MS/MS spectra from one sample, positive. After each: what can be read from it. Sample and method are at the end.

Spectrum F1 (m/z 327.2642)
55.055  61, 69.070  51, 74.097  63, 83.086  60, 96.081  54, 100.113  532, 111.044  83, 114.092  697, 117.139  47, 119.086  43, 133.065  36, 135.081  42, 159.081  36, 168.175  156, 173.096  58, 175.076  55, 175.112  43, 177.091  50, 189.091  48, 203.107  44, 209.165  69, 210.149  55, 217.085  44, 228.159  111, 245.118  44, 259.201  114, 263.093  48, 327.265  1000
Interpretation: Ion C18H35N2O3+, likely [M+H]+ of C18H34N2O3; structure open. Elutes at 204 s.
Peaks:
  55.055 C4H7+
  69.070 C5H9+
  74.097 C4H12N+
  83.086 C6H11+
  96.081 C6H10N+
  100.113 C6H14N+
  111.044 C6H7O2+
  114.092 C6H12NO+
  117.139 C6H17N2+
  119.086 C9H11+
  133.065 C9H9O+
  135.081 C9H11O+
  159.081 C11H11O+
  168.175 C11H22N+
  173.096 C12H13O+
  175.076 C11H11O2+
  175.112 C12H15O+
  177.091 C11H13O2+
  209.165 C12H21N2O+
  210.149 C12H20NO2+
  228.159 C12H22NO3+ (loss of C6H13N)
  259.201 C13H27N2O3+ (loss of C5H8)
  327.265 C18H35N2O3+ (precursor)

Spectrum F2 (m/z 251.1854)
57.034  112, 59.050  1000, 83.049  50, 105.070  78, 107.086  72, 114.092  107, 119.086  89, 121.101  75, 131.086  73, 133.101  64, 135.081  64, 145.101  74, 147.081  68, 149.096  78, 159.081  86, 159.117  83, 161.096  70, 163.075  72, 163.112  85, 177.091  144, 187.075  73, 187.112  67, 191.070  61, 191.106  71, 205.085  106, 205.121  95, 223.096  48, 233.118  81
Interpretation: [M+H]+ of C12H26O5; best candidate, uncertain: Tetrapropylene glycol, CC(O)COC(C)COC(C)COC(C)CO. Elutes at 231 s.
Ranked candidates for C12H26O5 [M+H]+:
  Tetrapropylene glycol, CC(O)COC(C)COC(C)COC(C)CO (0.51)
  CC(O)COC(C)COCC(C)OCC(C)O (0.05)
  none of these (0.44)
Peaks:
  57.034 C3H5O+
  59.050 C3H7O+
  83.049 C5H7O+
  105.070 C8H9+
  107.086 C8H11+
  119.086 C9H11+
  121.101 C9H13+
  131.086 C10H11+
  133.101 C10H13+
  135.081 C9H11O+
  149.096 C10H13O+
  163.112 C11H15O+ (loss of CH12O4)

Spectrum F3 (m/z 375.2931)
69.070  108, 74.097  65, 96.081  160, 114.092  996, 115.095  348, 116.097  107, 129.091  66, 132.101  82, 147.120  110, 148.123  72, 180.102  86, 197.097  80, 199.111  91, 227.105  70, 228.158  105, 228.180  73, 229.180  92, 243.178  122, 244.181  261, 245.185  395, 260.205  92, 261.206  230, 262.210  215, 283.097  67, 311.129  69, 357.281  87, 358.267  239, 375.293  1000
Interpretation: Losses from the precursor: NH3 to 358.267. Fragments with one fitting formula: 129.091 C7H13O2+, 114.092 C6H12NO+, 96.081 C6H10N+, 74.097 C4H12N+, 69.070 C5H9+. Elutes at 183 s.

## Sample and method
Source given for the study: environmental samples
MS platform: Q Exactive
This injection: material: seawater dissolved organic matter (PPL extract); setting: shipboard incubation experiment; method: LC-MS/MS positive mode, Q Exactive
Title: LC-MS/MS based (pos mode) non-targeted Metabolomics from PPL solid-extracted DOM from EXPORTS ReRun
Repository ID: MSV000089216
